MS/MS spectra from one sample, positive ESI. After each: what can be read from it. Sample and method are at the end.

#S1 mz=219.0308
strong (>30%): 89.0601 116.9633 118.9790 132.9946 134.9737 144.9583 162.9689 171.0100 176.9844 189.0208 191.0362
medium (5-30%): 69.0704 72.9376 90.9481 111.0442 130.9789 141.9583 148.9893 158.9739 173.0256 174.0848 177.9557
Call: Likely iron adduct ion: FeC7H15O4+. Eluted at 0.2 min.

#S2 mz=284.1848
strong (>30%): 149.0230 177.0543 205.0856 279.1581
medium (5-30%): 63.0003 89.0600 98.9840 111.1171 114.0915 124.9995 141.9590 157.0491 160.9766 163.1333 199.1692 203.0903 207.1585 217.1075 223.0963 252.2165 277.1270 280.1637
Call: Fragment formulas: 199.1692 C12H23O2+, 149.0230 C8H5O3+, 111.1171 C8H15+. Ion formula probably C15H26NO4+. Some main peaks are unassigned, so the spectrum may be mixed. Eluted at 0.6 min.

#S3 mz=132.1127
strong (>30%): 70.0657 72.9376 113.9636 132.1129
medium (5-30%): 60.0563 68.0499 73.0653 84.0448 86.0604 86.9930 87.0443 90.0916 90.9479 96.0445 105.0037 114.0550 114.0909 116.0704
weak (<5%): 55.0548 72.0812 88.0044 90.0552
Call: Fragment formulas: 90.0916 C4H12NO+, 73.0653 C4H9O+, 70.0657 C4H8N+. Ion C5H14N3O+, likely [M+H]+ of C5H13N3O; structure open. Eluted at 1.3 min.

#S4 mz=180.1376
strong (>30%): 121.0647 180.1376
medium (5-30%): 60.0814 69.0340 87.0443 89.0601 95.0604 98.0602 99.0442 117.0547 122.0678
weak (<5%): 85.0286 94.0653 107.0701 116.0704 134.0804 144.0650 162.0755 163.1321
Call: The ion is C11H18NO+. This scan alone may not settle the call. Eluted at 1.4 min.
Ranked candidates for C11H18NO [M]+: 17% benzyl-(2-hydroxyethyl)-dimethylazanium, C[N+](C)(CCO)Cc1ccccc1; 83% none of these

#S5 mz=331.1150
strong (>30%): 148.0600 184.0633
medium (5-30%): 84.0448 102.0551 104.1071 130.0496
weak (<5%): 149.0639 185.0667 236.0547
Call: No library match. No confident formula. Small ions: 130.0496 C5H8NO3+, 104.1071 C5H14NO+, 84.0448 C4H6NO+. Eluted at 1.5 min.

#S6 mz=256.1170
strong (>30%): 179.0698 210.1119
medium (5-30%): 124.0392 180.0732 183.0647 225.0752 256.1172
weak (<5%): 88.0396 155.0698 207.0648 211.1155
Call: Main product ions: 225.0752 C11H13O5+, 210.1119 C11H16NO3+, 207.0648 C11H11O4+, 183.0647 C9H11O4+, 179.0698 C10H11O3+, 124.0392 C6H6NO2+. [M+H]+ of C12H17NO5; best candidate, uncertain: CNC(Cc1cc(OC)c(O)c(OC)c1)C(=O)O. Likely class: Carboxylic acids and derivatives. Eluted at 1.6 min.
Ranked candidates for C12H17NO5 [M+H]+: 64% CNC(Cc1cc(OC)c(O)c(OC)c1)C(=O)O; 36% none of these

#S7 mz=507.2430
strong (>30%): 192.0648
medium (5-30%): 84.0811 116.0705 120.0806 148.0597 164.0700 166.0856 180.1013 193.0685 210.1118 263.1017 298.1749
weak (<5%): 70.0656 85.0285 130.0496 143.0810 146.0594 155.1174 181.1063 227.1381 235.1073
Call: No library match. Formula candidates: C24H35N4O8+ (score 0.08, explains 100%). Small ions: 120.0806 C8H10N+, 116.0705 C5H10NO2+, 84.0811 C5H10N+. Eluted at 1.6 min.

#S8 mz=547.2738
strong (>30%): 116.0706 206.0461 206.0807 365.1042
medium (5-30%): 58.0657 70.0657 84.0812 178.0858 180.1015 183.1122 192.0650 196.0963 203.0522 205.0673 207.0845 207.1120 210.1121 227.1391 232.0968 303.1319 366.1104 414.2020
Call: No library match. No confident formula. Small ions: 116.0706 C5H10NO2+, 84.0812 C5H10N+, 70.0657 C4H8N+. Eluted at 1.6 min.

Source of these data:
Listed for the study as a whole: Bacteria, Fungi
Mass spectrometer: Q Exactive Plus
Setting: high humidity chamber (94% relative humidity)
Material: building material coupon swab
Study: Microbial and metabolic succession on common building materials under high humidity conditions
Keywords: metabolomics, built environment
